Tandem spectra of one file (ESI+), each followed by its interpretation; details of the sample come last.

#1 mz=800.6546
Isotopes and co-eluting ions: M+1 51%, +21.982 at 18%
91.9487 <7>
91.9545 <5>
184.0741 <100> C5H15NO4P+
397.9086 <3>
Interpretation: Ion C46H91NO7P+, likely [M+H]+ of C46H90NO7P; structure open. Likely class: Glycerophospholipids. It comes off at 15.6 min. Energy setting: 27.5.

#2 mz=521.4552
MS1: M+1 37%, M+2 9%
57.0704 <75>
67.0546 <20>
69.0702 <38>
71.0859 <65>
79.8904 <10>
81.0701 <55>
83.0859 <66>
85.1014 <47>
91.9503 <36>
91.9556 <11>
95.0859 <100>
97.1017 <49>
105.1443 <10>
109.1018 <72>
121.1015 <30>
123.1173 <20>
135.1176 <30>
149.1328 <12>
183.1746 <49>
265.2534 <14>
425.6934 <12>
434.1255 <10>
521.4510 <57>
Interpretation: Formula candidates: C33H61O4+, score 0.74. Assuming C33H61O4+: fragments: 265.2534 C18H33O+, 183.1746 C12H23O+, 149.1328 C11H17+, 135.1176 C10H15+, 123.1173 C9H15+, 121.1015 C9H13+, 109.1018 C8H13+, 97.1017 C7H13+, 95.0859 C7H11+, 85.1014 C6H13+, 83.0859 C6H11+, 81.0701 C6H9+, 71.0859 C5H11+, 69.0702 C5H9+, 67.0546 C5H7+, 57.0704 C4H9+. It comes off at 17.7 min. Energy setting: 27.5.

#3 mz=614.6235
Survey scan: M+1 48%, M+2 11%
91.9533 <12>
108.1100 <3>
134.1102 <3>
264.2411 <3>
264.2695 <100> C18H34N+
343.1473 <3>
Interpretation: Ion C42H80NO+, likely [M+H-2H2O]+ of C42H83NO3; structure open. It comes off at 18.0 min. Energy setting: 27.5.

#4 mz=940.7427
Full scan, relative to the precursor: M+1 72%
67.9271 <25>
79.0543 <32> C6H7+
81.0703 <33> C6H9+
91.0544 <34> C7H7+
91.9494 <100>
93.0700 <26> C7H9+
95.0859 <43> C7H11+
105.0706 <49> C8H9+
107.0858 <43> C8H11+
109.1020 <28> C8H13+
119.0862 <32> C9H11+
121.1015 <53> C9H13+
133.1010 <36> C10H13+
147.1385 <28> C8H19O2+
276.9445 <27>
337.2743 <46> C21H37O3+
713.2360 <28>
Interpretation: Tentative composition C61H98NO6+. This scan alone may not settle the call. It comes off at 18.3 min. Energy setting: 27.5.

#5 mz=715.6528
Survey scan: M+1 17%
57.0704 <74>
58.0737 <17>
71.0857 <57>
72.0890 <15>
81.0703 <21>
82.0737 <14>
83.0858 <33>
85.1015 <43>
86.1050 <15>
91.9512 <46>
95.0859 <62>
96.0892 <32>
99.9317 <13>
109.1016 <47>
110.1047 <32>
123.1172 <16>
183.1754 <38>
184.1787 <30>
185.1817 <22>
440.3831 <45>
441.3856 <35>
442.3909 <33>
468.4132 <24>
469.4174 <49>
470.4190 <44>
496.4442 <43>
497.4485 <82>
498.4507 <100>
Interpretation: Unassigned. It comes off at 18.8 min. Energy setting: 27.5.

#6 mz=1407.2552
124.9883 <48>
312.2634 <48>
324.9535 <47>
439.3765 <93> C27H51O4+
495.4455 <100>
496.4436 <52>
726.3754 <59>
1114.1868 <63> C76H153O3+
1380.8734 <59>
Interpretation: Tentative composition C86H168NO12+. It comes off at 18.8 min. Energy setting: 27.5.

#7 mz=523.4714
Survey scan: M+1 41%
54.9113 <10>
57.0704 <39> C4H9+
71.0859 <34> C5H11+
79.9971 <12>
85.1014 <23> C6H13+
91.9525 <100>
95.0858 <40> C7H11+
97.1018 <13> C7H13+
109.1015 <40> C8H13+
523.4751 <41> C33H63O4+ precursor
Interpretation: Composition C33H63O4+; not identified further. Likely class: Glycerolipids. It comes off at 18.9 min. Energy setting: 27.5.

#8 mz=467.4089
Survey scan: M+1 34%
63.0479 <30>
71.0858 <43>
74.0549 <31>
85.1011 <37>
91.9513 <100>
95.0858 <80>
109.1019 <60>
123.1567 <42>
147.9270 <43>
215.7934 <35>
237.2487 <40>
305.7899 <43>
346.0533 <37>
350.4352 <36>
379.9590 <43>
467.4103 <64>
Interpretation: Composition C29H55O4+; not identified further. This scan alone may not settle the call. Some main peaks are unassigned, so the spectrum may be mixed. It comes off at 19.0 min. Energy setting: 27.5.

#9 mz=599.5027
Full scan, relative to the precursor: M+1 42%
67.0548 <84> C5H7+
68.0667 <24>
69.0702 <20> C5H9+
69.9198 <20>
79.0545 <26> C6H7+
81.0705 <100> C6H9+
91.9483 <44>
91.9543 <57>
95.0861 <79> C7H11+
97.1017 <28> C7H13+
109.1019 <61> C8H13+
119.0862 <24> C9H11+
121.1015 <25> C9H13+
137.8786 <23>
263.2385 <25> C18H31O+
342.8771 <24>
388.7564 <23>
599.5063 <81> C39H67O4+ precursor
Interpretation: Tentative composition C39H67O4+. It comes off at 19.0 min. Energy setting: 27.5.

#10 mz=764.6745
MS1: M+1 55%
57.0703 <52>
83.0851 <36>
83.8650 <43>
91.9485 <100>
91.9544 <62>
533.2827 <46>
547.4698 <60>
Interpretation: Tentative composition C47H90NO6+. Some main peaks are unassigned, so the spectrum may be mixed. It comes off at 19.2 min. Energy setting: 27.5.

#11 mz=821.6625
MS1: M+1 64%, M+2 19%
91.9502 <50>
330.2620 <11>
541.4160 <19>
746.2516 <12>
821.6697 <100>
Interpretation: Tentative composition C51H90NaO6+. This scan alone may not settle the call. It comes off at 19.2 min. Energy setting: 27.5.

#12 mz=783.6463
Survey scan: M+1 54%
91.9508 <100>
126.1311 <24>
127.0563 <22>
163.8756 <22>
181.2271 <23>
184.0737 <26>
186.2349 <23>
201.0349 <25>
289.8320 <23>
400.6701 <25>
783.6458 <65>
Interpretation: Composition C48H88NaO6+; not identified further. This ion alone may not settle the call. Some main peaks are unassigned, so the spectrum may be mixed. It comes off at 19.3 min. Energy setting: 27.5.

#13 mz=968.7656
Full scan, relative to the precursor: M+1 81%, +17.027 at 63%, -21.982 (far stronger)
67.0546 <40> C5H7+
79.0545 <30> C6H7+
81.0702 <61> C6H9+
83.0859 <27> C6H11+
85.1013 <22> C6H13+
91.0546 <65> C7H7+
91.9518 <100>
93.0703 <42> C7H9+
95.0860 <76> C7H11+
105.0704 <28> C8H9+
107.0861 <36> C8H11+
109.1017 <33> C8H13+
117.0702 <35> C9H9+
119.0858 <46> C9H11+
121.1018 <30> C9H13+
129.0706 <34> C10H9+
131.0858 <58> C10H11+
133.1012 <20> C10H13+
145.1021 <45> C11H13+
147.1176 <25> C11H15+
148.9978 <22>
161.1332 <38> C12H17+
171.1181 <25> C13H15+
186.1483 <25> C10H20NO2+
264.1454 <22> C11H22NO6+
421.9994 <25>
622.3421 <23>
623.5023 <84> C41H67O4+
Interpretation: Composition C63H102NO6+; not identified further. Likely class: Glycerolipids. It comes off at 19.5 min. Energy setting: 27.5.

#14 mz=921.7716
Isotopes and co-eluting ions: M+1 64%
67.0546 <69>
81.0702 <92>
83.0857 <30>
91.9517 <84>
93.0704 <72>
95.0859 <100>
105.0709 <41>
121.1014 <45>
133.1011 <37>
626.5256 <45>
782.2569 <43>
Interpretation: Tentative composition C59H102NO6+. It comes off at 19.5 min. Energy setting: 27.5.

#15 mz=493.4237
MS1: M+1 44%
55.0547 <40> C4H7+
57.0704 <81> C4H9+
67.0547 <39> C5H7+
69.0702 <60> C5H9+
71.0858 <66> C5H11+
81.0702 <95> C6H9+
83.0859 <52> C6H11+
85.1016 <81> C6H13+
91.9507 <48>
93.0370 <42>
95.0859 <100> C7H11+
97.1016 <70> C7H13+
109.1016 <77> C8H13+
121.1016 <50> C9H13+
126.0466 <24> C10H6+•
135.1181 <30> C10H15+
137.1338 <24> C10H17+
183.1749 <56> C12H23O+
493.4238 <90> C31H57O4+ precursor
Interpretation: Tentative composition C31H57O4+. It comes off at 19.5 min. Energy setting: 27.5.

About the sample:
Acquired on: Thermo Q Exactive Orbitrap
Run type: pooled QC
Run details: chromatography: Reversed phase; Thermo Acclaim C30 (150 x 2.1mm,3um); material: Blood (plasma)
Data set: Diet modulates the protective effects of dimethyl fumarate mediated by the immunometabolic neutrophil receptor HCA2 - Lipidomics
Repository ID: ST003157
